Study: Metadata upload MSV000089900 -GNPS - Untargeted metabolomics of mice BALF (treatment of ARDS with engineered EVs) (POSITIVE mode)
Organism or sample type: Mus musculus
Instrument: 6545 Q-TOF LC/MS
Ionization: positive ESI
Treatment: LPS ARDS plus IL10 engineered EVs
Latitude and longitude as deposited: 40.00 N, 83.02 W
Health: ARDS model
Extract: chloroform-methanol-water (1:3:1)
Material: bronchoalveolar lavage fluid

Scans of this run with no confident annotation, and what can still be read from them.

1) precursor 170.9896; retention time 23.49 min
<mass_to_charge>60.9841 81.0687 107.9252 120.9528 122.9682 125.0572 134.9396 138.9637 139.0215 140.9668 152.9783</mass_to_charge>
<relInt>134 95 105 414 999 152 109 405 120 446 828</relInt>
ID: Reads as inorganic or metal-containing ion.

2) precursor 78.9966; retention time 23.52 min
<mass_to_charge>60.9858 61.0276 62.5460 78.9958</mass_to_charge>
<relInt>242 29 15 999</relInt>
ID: Reads as inorganic or metal-containing ion. A better scan would help confirm this.

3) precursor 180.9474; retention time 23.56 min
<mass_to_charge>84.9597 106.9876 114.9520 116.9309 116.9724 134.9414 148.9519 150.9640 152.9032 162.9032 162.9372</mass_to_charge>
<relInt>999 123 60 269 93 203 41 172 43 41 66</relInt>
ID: Reads as inorganic or metal-containing ion.
